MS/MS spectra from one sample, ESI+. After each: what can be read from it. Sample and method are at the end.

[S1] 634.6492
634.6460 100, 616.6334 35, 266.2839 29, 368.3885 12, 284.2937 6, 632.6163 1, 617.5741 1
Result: Ion formula C42H84NO2+; adduct and structure open. (p = 1.00). Retention time: 9.1 min.
Peak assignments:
  266.2839 C18H36N+
  284.2937 C18H38NO+
  368.3885 C24H50NO+
  634.6460 C42H84NO2+ (precursor)

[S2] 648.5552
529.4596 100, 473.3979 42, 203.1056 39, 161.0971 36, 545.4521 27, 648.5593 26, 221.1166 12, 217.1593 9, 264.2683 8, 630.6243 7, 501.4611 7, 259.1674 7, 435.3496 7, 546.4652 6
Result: Tentative composition C40H74NO5+. (p = 0.59). Retention time: 9.0 min.
Peak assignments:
  161.0971 C11H13O+
  217.1593 C15H21O+
  221.1166 C13H17O3+
  264.2683 C18H34N+
  435.3496 C27H47O4+
  473.3979 C31H53O3+
  529.4596 C35H61O3+
  648.5593 C40H74NO5+ (precursor)

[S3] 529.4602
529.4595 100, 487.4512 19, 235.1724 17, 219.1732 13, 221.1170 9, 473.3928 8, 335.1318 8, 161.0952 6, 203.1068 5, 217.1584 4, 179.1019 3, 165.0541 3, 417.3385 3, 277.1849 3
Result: Tentative composition C35H61O3+. (p = 0.70). Retention time: 9.0 min.
Chance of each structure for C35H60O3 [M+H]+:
  CCCCCCCCCCCCCCCCCCOC(=O)C=Cc1cc(C(C)(C)C)c(O)c(C(C)(C)C)c1 0.46
  CCCCCCCCCCCCCCCCCCOC(=O)C=Cc1cc(C(C)(C)C)cc(C(C)(C)C)c1O 0.04
  none of these 0.50
Peak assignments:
  165.0541 C9H9O3+
  203.1068 C13H15O2+
  217.1584 C15H21O+
  219.1732 C15H23O+
  221.1170 C13H17O3+
  417.3385 C27H45O3+
  487.4512 C33H59O2+ (loss of C2H2O)
  529.4595 C35H61O3+ (precursor)

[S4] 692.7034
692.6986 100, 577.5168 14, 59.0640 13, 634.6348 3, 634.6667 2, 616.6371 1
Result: Likely inorganic or metal-containing ion. A better scan would help confirm this. (p = 0.74). Retention time: 9.0 min.

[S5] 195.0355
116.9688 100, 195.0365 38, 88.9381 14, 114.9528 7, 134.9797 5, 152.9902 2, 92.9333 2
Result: Likely inorganic or metal-containing ion. (p = 0.80). Retention time: 9.2 min.

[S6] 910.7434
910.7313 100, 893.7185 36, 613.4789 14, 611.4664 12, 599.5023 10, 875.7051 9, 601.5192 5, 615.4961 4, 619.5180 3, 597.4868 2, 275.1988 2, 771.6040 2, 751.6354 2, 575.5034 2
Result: Likely formula C57H96O7 ([M+NH4]+, ion C57H100NO7+). (p = 0.90). Retention time: 9.1 min.
Peak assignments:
  575.5034 C37H67O4+
  597.4868 C39H65O4+
  599.5023 C39H67O4+
  601.5192 C39H69O4+
  611.4664 C39H63O5+
  615.4961 C39H67O5+
  893.7185 C57H97O7+ (loss of NH3)

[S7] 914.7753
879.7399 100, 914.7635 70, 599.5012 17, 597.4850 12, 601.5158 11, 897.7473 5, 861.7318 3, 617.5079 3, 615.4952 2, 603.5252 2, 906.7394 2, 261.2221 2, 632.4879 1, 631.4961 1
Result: Tentative composition C57H104NO7+. Retention time: 9.1 min.
Peak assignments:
  597.4850 C39H65O4+
  599.5012 C39H67O4+
  879.7399 C57H99O6+ (loss of H2O + NH3)

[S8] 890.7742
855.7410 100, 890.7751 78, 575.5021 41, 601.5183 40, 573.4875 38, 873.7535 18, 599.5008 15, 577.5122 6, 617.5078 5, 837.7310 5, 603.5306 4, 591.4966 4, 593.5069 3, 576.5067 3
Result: Precursor loses NH3 to 873.7535, H2O + NH3 to 855.7410. Formula: undetermined. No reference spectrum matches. Retention time: 9.2 min.

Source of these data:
Source: Mus musculus
Run details: material: Sciatic Nerve; method: positive ion mode; genotype: db/db diabetic; health: diabetic
Project: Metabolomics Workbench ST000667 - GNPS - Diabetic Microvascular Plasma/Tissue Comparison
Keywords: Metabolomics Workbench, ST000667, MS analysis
